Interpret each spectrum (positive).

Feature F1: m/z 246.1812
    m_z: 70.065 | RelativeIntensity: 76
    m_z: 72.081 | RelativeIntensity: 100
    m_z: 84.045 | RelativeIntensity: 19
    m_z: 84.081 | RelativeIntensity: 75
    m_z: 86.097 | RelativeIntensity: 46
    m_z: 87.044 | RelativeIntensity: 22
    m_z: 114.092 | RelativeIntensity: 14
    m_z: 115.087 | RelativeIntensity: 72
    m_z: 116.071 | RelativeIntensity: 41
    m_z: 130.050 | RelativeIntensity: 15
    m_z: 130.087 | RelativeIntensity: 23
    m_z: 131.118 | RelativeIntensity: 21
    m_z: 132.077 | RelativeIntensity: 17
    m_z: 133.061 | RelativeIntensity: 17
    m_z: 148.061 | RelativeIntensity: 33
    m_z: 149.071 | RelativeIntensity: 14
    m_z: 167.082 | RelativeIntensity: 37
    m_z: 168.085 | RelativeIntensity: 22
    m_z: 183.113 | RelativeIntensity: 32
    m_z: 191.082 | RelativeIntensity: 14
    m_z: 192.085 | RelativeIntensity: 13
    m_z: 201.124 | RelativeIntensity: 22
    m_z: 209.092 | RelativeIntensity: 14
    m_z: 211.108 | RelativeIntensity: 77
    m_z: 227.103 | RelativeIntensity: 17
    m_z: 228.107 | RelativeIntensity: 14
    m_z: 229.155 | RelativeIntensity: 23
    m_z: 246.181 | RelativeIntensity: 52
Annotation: Tentative composition C11H24N3O3+. Class: Carboxylic acids and derivatives. Estimated probability 0.80. Retention 0.3 min.
Fragment ions: 70.065 C4H8N+ (loss of C7H16N2O3); 72.081 C4H10N+ (loss of C7H14N2O3); 84.045 C4H6NO+ (loss of C7H18N2O2); 84.081 C5H10N+ (loss of C6H14N2O3); 86.097 C5H12N+ (loss of C6H12N2O3); 87.044 C4H7O2+ (loss of C7H17N3O); 114.092 C6H12NO+ (loss of C5H12N2O2); 115.087 C5H11N2O+ (loss of C6H13NO2); 116.071 C5H10NO2+ (loss of C6H14N2O); 130.050 C5H8NO3+ (loss of C6H16N2); 130.087 C6H12NO2+ (loss of C5H12N2O); 131.118 C6H15N2O+ (loss of C5H9NO2); 132.077 C4H10N3O2+ (loss of C7H14O); 133.061 C4H9N2O3+ (loss of C7H15N); 183.113 C9H15N2O2+ (loss of C2H9NO); 201.124 C9H17N2O3+ (loss of C2H7N); 229.155 C11H21N2O3+ (loss of NH3); 246.181 precursor

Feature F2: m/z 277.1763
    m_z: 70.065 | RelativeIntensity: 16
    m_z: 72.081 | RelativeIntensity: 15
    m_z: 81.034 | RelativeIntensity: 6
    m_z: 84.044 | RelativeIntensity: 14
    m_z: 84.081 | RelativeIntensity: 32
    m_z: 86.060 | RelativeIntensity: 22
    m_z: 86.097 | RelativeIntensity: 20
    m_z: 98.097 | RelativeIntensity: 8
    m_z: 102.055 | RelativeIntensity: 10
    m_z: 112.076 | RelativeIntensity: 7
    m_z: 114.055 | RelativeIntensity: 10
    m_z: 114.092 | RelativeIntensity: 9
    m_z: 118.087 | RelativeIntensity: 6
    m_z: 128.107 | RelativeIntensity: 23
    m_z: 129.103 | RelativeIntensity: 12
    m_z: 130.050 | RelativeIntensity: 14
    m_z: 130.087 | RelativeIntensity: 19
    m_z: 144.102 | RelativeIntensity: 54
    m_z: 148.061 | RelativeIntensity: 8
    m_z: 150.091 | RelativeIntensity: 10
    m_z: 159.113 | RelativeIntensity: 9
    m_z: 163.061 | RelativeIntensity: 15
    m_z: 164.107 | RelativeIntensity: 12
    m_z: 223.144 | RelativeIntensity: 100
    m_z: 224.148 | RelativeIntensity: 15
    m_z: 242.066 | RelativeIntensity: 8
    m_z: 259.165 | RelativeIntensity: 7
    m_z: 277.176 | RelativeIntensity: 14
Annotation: Likely formula C12H24N2O5 ([M+H]+, ion C12H25N2O5+). Estimated probability 0.78. Retention 0.3 min.
Fragment ions: 70.065 C4H8N+; 72.081 C4H10N+; 81.034 C5H5O+ (loss of C7H20N2O4); 84.044 C4H6NO+ (loss of C8H19NO4); 84.081 C5H10N+ (loss of C7H15NO5); 86.060 C4H8NO+ (loss of C8H17NO4); 86.097 C5H12N+ (loss of C7H13NO5); 98.097 C6H12N+ (loss of C6H13NO5); 102.055 C4H8NO2+ (loss of C8H17NO3); 112.076 C6H10NO+ (loss of C6H15NO4); 114.055 C5H8NO2+ (loss of C7H17NO3); 114.092 C6H12NO+ (loss of C6H13NO4); 118.087 C5H12NO2+ (loss of C7H13NO3); 128.107 C7H14NO+ (loss of C5H11NO4); 129.103 C6H13N2O+ (loss of C6H12O4); 130.050 C5H8NO3+ (loss of C7H17NO2); 130.087 C6H12NO2+ (loss of C6H13NO3); 144.102 C7H14NO2+ (loss of C5H11NO3); 148.061 C5H10NO4+ (loss of C7H15NO); 150.091 C9H12NO+ (loss of C3H13NO4); 159.113 C7H15N2O2+ (loss of C5H10O3); 164.107 C10H14NO+ (loss of C2H11NO4); 223.144 C12H19N2O2+ (loss of 3 H2O); 259.165 C12H23N2O4+ (loss of H2O); 277.176 precursor
Chance of each structure for C12H24N2O5 [M+H]+: 12% CC(=O)NCCCCCNCC(=O)C(O)C(O)CO (in silico); 88% other

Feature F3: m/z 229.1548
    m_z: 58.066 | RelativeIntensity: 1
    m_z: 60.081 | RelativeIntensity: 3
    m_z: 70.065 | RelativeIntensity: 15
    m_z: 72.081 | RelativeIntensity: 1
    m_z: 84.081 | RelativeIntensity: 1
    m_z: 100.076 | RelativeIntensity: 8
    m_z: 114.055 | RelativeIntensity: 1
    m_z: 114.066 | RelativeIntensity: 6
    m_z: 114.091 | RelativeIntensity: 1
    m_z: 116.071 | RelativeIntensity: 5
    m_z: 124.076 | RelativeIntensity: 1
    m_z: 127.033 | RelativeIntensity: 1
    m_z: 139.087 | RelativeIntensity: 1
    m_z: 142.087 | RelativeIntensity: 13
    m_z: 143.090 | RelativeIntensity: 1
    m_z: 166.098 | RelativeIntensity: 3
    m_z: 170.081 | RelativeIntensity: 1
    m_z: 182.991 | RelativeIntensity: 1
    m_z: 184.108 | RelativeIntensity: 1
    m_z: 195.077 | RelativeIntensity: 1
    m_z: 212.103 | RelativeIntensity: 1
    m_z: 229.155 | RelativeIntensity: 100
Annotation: Tentatively Tmap, CC(C(=O)N1CCCC1C(=O)[O-])[N+](C)(C)C (C11H21N2O3, [M]+). Class: Carboxylic acids and derivatives. Estimated probability 0.67. Retention 0.3 min.
Fragment ions: 58.066 C3H8N+ (loss of C8H13NO3); 60.081 C3H10N+ (loss of C8H11NO3); 70.065 C4H8N+ (loss of C7H13NO3); 72.081 C4H10N+ (loss of C7H11NO3); 84.081 C5H10N+ (loss of C6H11NO3); 100.076 C5H10NO+ (loss of C6H11NO2); 114.055 C5H8NO2+ (loss of C6H13NO); 114.091 C6H12NO+ (loss of C5H9NO2); 116.071 C5H10NO2+ (loss of C6H11NO); 124.076 C7H10NO+ (loss of C4H11NO2); 139.087 C7H11N2O+ (loss of C4H10O2); 142.087 C7H12NO2+ (loss of C4H9NO); 170.081 C8H12NO3+ (loss of C3H9N); 229.155 precursor
Chance of each structure for C11H20N2O3 [M]+: 67% Tmap, CC(C(=O)N1CCCC1C(=O)[O-])[N+](C)(C)C; 33% other

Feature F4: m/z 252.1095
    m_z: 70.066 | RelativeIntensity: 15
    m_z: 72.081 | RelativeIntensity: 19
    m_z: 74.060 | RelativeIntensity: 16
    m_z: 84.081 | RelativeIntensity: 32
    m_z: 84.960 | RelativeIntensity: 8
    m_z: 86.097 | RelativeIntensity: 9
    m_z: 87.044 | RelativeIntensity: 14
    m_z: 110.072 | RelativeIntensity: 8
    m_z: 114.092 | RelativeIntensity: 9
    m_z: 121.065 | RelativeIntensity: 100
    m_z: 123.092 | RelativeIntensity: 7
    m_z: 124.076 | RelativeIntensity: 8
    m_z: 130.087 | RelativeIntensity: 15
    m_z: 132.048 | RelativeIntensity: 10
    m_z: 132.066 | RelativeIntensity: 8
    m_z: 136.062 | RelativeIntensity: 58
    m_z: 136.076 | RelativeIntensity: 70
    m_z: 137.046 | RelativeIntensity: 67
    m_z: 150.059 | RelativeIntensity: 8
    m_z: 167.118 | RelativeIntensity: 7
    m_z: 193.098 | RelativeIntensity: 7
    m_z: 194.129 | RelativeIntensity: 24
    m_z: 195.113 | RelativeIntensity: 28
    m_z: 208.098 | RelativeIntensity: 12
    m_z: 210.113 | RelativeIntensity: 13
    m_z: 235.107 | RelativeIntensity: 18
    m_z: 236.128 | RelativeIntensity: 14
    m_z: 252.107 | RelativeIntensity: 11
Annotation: Tentatively Deoxyadenosine, Nc1ncnc2c1ncn2C1CC(O)C(CO)O1 (C10H13N5O3, [M+H]+). This scan alone may not settle the call. Estimated probability 0.53. Retention 0.4 min.
Fragment ions: 70.066 C4H8N+ (loss of C6H6N4O3); 72.081 C4H10N+ (loss of C6H4N4O3); 74.060 C3H8NO+ (loss of C7H6N4O2); 84.081 C5H10N+ (loss of C5H4N4O3); 87.044 C4H7O2+ (loss of C6H7N5O); 110.072 C5H8N3+ (loss of C5H6N2O3); 114.092 C6H12NO+ (loss of C4H2N4O2); 123.092 C7H11N2+ (loss of C3H3N3O3); 124.076 C7H10NO+ (loss of C3H4N4O2); 130.087 C6H12NO2+ (loss of C4H2N4O); 132.066 C5H10NO3+ (loss of C5H4N4); 136.062 C5H6N5+ (loss of C5H8O3); 136.076 C8H10NO+ (loss of C2H4N4O2); 137.046 C5H5N4O+ (loss of C5H9NO2); 235.107 C10H13N5O2+•; 252.107 precursor
Chance of each structure for C10H13N5O3 [M+H]+: 53% Deoxyadenosine, Nc1ncnc2c1ncn2C1CC(O)C(CO)O1; 47% other

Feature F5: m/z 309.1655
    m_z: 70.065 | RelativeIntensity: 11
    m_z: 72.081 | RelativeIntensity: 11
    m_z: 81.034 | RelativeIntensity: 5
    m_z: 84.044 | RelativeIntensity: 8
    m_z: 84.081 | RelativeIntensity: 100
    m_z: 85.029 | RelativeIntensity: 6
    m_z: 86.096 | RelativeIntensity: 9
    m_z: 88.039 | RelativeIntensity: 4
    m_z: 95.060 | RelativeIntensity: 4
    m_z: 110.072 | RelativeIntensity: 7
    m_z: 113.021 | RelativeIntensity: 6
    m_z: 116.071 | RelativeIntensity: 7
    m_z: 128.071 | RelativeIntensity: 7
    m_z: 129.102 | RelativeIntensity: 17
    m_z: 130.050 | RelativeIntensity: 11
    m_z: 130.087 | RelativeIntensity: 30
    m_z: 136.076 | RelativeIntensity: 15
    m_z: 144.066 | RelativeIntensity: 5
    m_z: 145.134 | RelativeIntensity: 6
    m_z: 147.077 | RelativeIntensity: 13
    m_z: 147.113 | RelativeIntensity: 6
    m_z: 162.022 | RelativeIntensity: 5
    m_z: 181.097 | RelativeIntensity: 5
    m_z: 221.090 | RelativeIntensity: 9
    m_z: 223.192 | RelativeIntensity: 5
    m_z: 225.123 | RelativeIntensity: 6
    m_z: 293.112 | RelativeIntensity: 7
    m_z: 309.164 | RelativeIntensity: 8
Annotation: Likely formula C12H24N2O7 ([M+H]+, ion C12H25N2O7+). Estimated probability 0.86. Retention 0.3 min.
Fragment ions: 70.065 C4H8N+; 72.081 C4H10N+; 81.034 C5H5O+; 84.044 C4H6NO+; 84.081 C5H10N+; 85.029 C4H5O2+; 86.096 C5H12N+; 88.039 C3H6NO2+; 95.060 C5H7N2+; 116.071 C5H10NO2+ (loss of C7H15NO5); 128.071 C6H10NO2+ (loss of C6H15NO5); 129.102 C6H13N2O+ (loss of C6H12O6); 130.050 C5H8NO3+ (loss of C7H17NO4); 130.087 C6H12NO2+ (loss of C6H13NO5); 136.076 C8H10NO+ (loss of C4H15NO6); 144.066 C6H10NO3+ (loss of C6H15NO4); 145.134 C7H17N2O+ (loss of C5H8O6); 147.077 C5H11N2O3+ (loss of C7H14O4); 147.113 C6H15N2O2+ (loss of C6H10O5); 181.097 C9H13N2O2+ (loss of C3H12O5); 225.123 C11H17N2O3+ (loss of CH8O4); 309.164 precursor

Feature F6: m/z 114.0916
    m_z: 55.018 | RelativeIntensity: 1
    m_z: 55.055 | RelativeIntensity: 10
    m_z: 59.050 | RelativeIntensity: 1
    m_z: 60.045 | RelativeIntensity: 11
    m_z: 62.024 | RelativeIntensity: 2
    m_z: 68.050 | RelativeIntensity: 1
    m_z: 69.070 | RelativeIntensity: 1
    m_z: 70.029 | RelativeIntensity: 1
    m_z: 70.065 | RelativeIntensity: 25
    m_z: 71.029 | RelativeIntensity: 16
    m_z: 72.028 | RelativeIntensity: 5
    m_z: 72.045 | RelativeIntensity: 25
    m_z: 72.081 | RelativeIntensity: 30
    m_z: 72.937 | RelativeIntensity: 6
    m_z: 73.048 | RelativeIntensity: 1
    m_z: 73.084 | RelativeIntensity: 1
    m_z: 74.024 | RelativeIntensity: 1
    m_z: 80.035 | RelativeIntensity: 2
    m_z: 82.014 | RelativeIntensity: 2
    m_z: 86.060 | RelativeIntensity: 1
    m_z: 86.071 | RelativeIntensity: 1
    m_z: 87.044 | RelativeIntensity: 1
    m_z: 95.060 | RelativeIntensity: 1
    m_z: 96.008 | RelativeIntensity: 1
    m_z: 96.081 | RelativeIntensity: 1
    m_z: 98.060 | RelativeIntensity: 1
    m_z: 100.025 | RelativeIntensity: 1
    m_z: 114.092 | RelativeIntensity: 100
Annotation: Likely formula C6H11NO ([M+H]+, ion C6H12NO+). Estimated probability 0.71. Retention 0.3 min.
Fragment ions: 55.055 C4H7+ (loss of C2H5NO); 60.045 C2H6NO+ (loss of C4H6); 70.065 C4H8N+ (loss of C2H4O); 72.045 C3H6NO+ (loss of C3H6); 72.081 C4H10N+ (loss of C2H2O); 98.060 C5H8NO+ (loss of CH4); 114.092 precursor

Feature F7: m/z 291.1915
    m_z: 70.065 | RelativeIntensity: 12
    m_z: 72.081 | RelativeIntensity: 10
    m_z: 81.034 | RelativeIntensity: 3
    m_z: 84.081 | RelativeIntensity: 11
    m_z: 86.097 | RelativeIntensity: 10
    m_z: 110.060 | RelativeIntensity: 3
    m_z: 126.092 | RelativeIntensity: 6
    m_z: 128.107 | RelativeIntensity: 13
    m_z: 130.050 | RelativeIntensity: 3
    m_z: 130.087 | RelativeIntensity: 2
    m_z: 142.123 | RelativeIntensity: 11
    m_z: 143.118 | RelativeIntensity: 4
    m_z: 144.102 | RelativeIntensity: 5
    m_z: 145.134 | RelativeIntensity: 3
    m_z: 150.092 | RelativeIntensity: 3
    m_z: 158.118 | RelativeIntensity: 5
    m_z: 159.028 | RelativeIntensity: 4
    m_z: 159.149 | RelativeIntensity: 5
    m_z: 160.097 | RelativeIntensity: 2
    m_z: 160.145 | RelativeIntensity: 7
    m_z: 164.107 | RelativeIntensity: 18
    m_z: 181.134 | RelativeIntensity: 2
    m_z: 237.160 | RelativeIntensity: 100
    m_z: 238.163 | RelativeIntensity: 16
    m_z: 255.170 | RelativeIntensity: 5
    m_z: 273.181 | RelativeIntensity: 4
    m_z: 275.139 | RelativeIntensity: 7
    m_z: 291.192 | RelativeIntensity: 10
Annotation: Tentative composition C13H27N2O5+. Estimated probability 0.51. Retention 0.4 min.
Fragment ions: 70.065 C4H8N+; 72.081 C4H10N+; 84.081 C5H10N+; 86.097 C5H12N+; 126.092 C7H12NO+ (loss of C6H15NO4); 128.107 C7H14NO+ (loss of C6H13NO4); 142.123 C8H16NO+ (loss of C5H11NO4); 143.118 C7H15N2O+ (loss of C6H12O4); 144.102 C7H14NO2+ (loss of C6H13NO3); 158.118 C8H16NO2+ (loss of C5H11NO3); 159.149 C8H19N2O+ (loss of C5H8O4); 164.107 C10H14NO+ (loss of C3H13NO4); 237.160 C13H21N2O2+ (loss of 3 H2O); 255.170 C13H23N2O3+ (loss of 2 H2O); 291.192 precursor
Chance of each structure for C13H26N2O5 [M+H]+: 13% CCC(=O)NCCCCCNCC(=O)C(O)C(O)CO (in silico); 87% other

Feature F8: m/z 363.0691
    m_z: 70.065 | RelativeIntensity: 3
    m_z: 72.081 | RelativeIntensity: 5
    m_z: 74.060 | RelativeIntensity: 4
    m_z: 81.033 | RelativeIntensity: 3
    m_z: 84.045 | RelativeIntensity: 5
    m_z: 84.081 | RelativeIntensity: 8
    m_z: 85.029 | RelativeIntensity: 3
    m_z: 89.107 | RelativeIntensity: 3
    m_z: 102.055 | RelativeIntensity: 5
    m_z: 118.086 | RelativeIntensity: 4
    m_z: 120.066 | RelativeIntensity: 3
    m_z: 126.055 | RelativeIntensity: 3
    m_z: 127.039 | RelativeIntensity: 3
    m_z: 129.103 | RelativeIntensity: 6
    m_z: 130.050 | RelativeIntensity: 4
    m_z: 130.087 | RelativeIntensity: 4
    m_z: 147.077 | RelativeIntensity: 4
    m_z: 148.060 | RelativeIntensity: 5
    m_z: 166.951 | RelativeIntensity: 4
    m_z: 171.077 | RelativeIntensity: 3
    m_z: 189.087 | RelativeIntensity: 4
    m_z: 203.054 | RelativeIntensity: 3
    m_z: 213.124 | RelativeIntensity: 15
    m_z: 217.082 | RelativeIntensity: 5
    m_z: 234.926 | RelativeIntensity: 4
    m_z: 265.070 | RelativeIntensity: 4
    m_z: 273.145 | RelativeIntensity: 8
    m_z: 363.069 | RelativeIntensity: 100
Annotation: By mass alone: 147.077 C5H11N2O3+, 130.087 C6H12NO2+, 130.050 C5H8NO3+, 129.103 C6H13N2O+, 127.039 C6H7O3+, 126.055 C6H8NO2+, 120.066 C4H10NO3+, 118.086 C5H12NO2+, 102.055 C4H8NO2+, 89.107 C4H13N2+, 85.029 C4H5O2+, 84.081 C5H10N+, 84.045 C4H6NO+, 74.060 C3H8NO+, 72.081 C4H10N+, 70.065 C4H8N+. Formula: undetermined. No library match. Retention 0.3 min.

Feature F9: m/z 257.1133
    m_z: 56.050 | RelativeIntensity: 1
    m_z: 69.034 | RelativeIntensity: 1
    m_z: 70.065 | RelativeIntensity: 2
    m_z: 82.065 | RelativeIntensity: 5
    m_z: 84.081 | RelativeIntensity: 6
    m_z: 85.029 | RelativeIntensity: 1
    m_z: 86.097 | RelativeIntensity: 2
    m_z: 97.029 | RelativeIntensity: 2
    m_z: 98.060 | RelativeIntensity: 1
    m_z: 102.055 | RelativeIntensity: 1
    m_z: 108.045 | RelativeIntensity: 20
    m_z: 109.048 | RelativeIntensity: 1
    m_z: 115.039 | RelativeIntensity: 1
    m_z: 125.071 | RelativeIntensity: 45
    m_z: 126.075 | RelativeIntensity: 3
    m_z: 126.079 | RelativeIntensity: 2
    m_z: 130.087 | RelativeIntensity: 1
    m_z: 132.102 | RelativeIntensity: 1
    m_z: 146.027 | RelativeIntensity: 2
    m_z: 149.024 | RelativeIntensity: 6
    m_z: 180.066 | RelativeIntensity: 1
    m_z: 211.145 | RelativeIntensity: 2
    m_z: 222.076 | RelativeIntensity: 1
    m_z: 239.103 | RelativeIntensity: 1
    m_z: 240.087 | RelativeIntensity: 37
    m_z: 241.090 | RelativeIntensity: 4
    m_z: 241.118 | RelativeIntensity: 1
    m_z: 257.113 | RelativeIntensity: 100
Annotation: Tentatively 1-(beta-Ribofuranosyl)-1,4-dihydronicotinamide, NC(=O)C1=CN(C2OC(CO)C(O)C2O)C=CC1 (C11H16N2O5, [M+H]+). Estimated probability 0.56. Retention 0.4 min.
Fragment ions: 70.065 C4H8N+ (loss of C7H9NO5); 82.065 C5H8N+ (loss of C6H9NO5); 84.081 C5H10N+ (loss of C6H7NO5); 97.029 C5H5O2+ (loss of C6H12N2O3); 108.045 C6H6NO+ (loss of C5H11NO4); 125.071 C6H9N2O+ (loss of C5H8O4); 149.024 C8H5O3+ (loss of C3H12N2O2); 240.087 C11H14NO5+ (loss of NH3); 257.113 precursor
Chance of each structure for C11H16N2O5 [M+H]+: 56% 1-(beta-Ribofuranosyl)-1,4-dihydronicotinamide, NC(=O)C1=CN(C2OC(CO)C(O)C2O)C=CC1; 3% NC(=O)C1=CN(C2(O)COC(CO)C2O)C=CC1; 41% other

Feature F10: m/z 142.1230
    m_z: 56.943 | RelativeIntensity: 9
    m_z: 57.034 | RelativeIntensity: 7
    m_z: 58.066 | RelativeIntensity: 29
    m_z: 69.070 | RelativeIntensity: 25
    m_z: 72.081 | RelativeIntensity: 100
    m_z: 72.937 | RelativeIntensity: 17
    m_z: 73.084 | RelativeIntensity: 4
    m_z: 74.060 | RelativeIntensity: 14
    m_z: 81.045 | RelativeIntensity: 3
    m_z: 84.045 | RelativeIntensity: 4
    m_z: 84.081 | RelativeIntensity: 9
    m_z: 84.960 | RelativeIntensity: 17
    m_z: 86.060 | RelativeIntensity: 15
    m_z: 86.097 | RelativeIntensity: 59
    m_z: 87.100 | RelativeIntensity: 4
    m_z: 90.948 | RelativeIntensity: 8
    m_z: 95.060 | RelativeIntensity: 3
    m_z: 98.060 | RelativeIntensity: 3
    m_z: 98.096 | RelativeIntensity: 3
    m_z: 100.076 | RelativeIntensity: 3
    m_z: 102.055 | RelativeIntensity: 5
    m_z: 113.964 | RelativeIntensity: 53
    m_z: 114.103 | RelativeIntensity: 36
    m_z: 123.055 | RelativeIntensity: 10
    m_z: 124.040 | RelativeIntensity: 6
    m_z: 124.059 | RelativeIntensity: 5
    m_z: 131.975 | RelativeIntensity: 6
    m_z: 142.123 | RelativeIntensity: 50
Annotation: Likely formula C8H15NO ([M+H]+, ion C8H16NO+). Estimated probability 0.76. Retention 0.3 min.
Fragment ions: 57.034 C3H5O+ (loss of C5H11N); 58.066 C3H8N+ (loss of C5H8O); 69.070 C5H9+ (loss of C3H7NO); 72.081 C4H10N+ (loss of C4H6O); 74.060 C3H8NO+ (loss of C5H8); 84.081 C5H10N+ (loss of C3H6O); 86.060 C4H8NO+ (loss of C4H8); 86.097 C5H12N+ (loss of C3H4O); 142.123 precursor

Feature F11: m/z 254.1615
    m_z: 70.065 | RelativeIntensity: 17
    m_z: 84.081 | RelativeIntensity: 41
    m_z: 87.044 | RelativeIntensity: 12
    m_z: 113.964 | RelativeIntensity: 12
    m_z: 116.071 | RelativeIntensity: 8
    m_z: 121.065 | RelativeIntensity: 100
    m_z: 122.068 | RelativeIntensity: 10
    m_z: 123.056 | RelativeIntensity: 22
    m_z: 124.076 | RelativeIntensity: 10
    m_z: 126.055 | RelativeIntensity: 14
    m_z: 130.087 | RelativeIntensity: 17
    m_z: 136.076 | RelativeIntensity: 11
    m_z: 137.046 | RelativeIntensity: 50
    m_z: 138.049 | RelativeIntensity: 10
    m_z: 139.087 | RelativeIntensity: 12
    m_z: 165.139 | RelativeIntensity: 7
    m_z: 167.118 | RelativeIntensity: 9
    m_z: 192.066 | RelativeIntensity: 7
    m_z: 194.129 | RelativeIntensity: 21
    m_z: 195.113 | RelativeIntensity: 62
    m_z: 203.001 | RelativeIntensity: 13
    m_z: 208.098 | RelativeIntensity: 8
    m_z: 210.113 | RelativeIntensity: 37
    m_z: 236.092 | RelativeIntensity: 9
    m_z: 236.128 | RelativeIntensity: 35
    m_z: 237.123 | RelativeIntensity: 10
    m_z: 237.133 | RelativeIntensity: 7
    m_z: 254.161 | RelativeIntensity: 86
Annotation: Tentative composition C11H20N5O2+. This scan alone may not settle the call. Estimated probability 0.72. Retention 0.4 min.
Fragment ions: 70.065 C4H8N+ (loss of C7H12N4O2); 84.081 C5H10N+ (loss of C6H10N4O2); 87.044 C4H7O2+ (loss of C7H13N5); 116.071 C5H10NO2+ (loss of C6H10N4); 121.065 C8H9O+ (loss of C3H11N5O); 123.056 C6H7N2O+ (loss of C5H13N3O); 124.076 C7H10NO+ (loss of C4H10N4O); 126.055 C6H8NO2+ (loss of C5H12N4); 130.087 C6H12NO2+ (loss of C5H8N4); 136.076 C8H10NO+ (loss of C3H10N4O); 137.046 C5H5N4O+ (loss of C6H15NO); 139.087 C7H11N2O+ (loss of C4H9N3O); 165.139 C10H17N2+ (loss of CH3N3O2); 167.118 C9H15N2O+ (loss of C2H5N3O); 194.129 C10H16N3O+ (loss of CH4N2O); 195.113 C10H15N2O2+ (loss of CH5N3); 254.161 precursor
Chance of each structure for C11H19N5O2 [M+H]+: 25% Verpacamide A, NC(N)=NCCCC1NC(=O)C2CCCN2C1=O; 75% other

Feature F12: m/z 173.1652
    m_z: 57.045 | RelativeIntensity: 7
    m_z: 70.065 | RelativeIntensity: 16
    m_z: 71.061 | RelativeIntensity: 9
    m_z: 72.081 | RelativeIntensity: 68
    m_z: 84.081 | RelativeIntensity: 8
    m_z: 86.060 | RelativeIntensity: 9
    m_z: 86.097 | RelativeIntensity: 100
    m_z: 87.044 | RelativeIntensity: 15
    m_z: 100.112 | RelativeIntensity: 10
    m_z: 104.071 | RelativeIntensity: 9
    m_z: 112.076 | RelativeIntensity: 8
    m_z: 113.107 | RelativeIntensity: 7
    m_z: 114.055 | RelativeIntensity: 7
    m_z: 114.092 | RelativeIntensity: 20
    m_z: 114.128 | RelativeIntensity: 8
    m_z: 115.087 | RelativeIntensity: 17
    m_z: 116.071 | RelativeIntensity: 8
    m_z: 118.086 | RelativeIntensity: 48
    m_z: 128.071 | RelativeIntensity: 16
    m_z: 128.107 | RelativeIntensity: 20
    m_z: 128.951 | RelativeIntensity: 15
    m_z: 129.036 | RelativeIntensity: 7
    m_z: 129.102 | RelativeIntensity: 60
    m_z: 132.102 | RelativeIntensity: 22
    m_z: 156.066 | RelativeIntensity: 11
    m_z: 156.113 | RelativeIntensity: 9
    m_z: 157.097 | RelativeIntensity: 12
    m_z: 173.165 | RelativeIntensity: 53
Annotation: Likely formula C9H20N2O ([M+H]+, ion C9H21N2O+). Estimated probability 0.84. Retention 0.3 min.
Fragment ions: 57.045 C2H5N2+ (loss of C7H16O); 70.065 C4H8N+ (loss of C5H13NO); 71.061 C3H7N2+ (loss of C6H14O); 72.081 C4H10N+ (loss of C5H11NO); 84.081 C5H10N+ (loss of C4H11NO); 86.060 C4H8NO+ (loss of C5H13N); 86.097 C5H12N+ (loss of C4H9NO); 100.112 C6H14N+ (loss of C3H7NO); 113.107 C6H13N2+ (loss of C3H8O); 114.092 C6H12NO+ (loss of C3H9N); 114.128 C7H16N+ (loss of C2H5NO); 115.087 C5H11N2O+ (loss of C4H10); 128.107 C7H14NO+ (loss of C2H7N); 129.102 C6H13N2O+ (loss of C3H8); 173.165 precursor

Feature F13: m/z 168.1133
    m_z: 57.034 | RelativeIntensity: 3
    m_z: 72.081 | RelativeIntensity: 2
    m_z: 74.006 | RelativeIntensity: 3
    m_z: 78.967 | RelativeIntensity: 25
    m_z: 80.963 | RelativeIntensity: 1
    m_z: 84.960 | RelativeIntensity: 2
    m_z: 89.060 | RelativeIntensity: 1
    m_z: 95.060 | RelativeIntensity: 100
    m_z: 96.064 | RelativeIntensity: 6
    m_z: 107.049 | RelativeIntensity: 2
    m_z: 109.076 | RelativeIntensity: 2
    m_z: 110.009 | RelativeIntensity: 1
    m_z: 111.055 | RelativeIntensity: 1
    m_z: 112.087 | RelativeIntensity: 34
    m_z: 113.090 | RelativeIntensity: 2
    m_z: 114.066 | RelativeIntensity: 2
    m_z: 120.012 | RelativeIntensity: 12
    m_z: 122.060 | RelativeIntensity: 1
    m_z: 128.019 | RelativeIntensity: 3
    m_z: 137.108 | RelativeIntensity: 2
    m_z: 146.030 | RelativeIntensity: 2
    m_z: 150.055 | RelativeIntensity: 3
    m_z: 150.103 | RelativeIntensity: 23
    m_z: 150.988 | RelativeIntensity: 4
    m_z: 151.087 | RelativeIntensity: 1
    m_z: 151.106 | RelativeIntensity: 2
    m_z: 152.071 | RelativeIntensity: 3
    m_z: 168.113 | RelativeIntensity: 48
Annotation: [M+H]+ of C8H13N3O; a weak lead is N-[2-(1H-imidazol-5-yl)ethyl]propanamide, CCC(=O)NCCc1cnc[nH]1 or something close to it. This structure is predicted, not taken from a compound database. Class: Azoles. Estimated probability 0.67. Retention 0.3 min.
Fragment ions: 95.060 C5H7N2+ (loss of C3H7NO); 112.087 C5H10N3+ (loss of C3H4O); 150.103 C8H12N3+ (loss of H2O); 168.113 precursor
Chance of each structure for C8H13N3O [M+H]+: 67% N-[2-(1H-imidazol-5-yl)ethyl]propanamide, CCC(=O)NCCc1cnc[nH]1 (in silico); 33% other

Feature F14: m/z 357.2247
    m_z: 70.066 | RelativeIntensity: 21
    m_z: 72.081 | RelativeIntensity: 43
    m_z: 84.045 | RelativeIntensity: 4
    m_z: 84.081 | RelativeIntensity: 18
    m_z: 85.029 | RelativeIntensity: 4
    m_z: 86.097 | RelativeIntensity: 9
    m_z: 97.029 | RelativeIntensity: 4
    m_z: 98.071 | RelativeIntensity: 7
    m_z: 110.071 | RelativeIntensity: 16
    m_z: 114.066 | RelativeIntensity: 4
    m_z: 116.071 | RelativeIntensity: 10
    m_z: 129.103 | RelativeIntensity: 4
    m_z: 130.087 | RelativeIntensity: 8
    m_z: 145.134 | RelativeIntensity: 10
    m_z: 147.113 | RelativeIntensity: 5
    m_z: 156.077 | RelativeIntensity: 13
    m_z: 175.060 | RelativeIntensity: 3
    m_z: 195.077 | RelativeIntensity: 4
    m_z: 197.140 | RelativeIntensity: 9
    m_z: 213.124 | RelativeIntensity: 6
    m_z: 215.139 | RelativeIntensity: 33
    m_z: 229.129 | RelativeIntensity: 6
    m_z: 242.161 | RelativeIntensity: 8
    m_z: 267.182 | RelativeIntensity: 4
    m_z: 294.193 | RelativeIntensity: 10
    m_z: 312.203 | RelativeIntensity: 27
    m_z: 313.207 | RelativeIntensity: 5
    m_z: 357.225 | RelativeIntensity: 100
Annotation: Tentative composition C15H29N6O4+. Estimated probability 0.53. Retention 0.3 min.
Fragment ions: 70.066 C4H8N+; 72.081 C4H10N+; 84.045 C4H6NO+; 84.081 C5H10N+; 85.029 C4H5O2+; 86.097 C5H12N+; 97.029 C5H5O2+; 98.071 C4H8N3+; 110.071 C5H8N3+; 114.066 C4H8N3O+; 116.071 C5H10NO2+; 129.103 C6H13N2O+; 130.087 C6H12NO2+; 145.134 C7H17N2O+; 147.113 C6H15N2O2+; 156.077 C6H10N3O2+; 195.077 C9H11N2O3+ (loss of C6H18N4O); 197.140 C9H17N4O+ (loss of C6H12N2O3); 213.124 C10H17N2O3+ (loss of C5H12N4O); 215.139 C10H19N2O3+ (loss of C5H10N4O); 229.129 C9H17N4O3+ (loss of C6H12N2O); 242.161 C10H20N5O2+ (loss of C5H9NO2); 267.182 C13H23N4O2+ (loss of C2H6N2O2); 294.193 C14H24N5O2+ (loss of CH5NO2); 312.203 C14H26N5O3+ (loss of CH3NO); 357.225 precursor

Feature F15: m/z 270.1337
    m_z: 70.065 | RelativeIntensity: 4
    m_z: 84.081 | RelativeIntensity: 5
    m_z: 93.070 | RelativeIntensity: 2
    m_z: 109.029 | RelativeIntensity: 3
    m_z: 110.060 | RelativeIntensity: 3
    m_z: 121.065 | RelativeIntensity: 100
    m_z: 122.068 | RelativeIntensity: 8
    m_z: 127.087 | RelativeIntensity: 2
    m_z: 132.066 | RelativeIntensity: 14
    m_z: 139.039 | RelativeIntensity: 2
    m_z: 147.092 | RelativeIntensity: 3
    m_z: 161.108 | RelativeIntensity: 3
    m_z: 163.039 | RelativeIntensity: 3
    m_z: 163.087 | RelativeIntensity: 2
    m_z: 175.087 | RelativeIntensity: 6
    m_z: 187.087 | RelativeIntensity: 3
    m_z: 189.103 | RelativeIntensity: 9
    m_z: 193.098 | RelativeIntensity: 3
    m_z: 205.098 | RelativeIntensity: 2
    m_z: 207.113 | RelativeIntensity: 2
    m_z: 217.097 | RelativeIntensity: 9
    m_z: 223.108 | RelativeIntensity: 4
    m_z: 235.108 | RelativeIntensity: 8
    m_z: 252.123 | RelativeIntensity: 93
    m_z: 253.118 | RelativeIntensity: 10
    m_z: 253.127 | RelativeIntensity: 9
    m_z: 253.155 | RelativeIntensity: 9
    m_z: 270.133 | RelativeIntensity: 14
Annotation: Likely formula C13H19NO5 ([M+H]+, ion C13H20NO5+). Class: Phenols. This scan alone may not settle the call. Estimated probability 0.90. Retention 0.4 min.
Fragment ions: 84.081 C5H10N+ (loss of C8H10O5); 121.065 C8H9O+ (loss of C5H11NO4); 132.066 C5H10NO3+ (loss of C8H10O2); 252.123 C13H18NO4+ (loss of H2O); 270.133 precursor

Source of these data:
Source: Homo sapiens
Mass spectrometer: Q Exactive
Study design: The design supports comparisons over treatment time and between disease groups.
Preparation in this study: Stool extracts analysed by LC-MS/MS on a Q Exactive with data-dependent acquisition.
Clinical group: Crohn's disease
Time: week 2
Material: feces
Dataset: Untargeted Metabolomics Samples UCSD
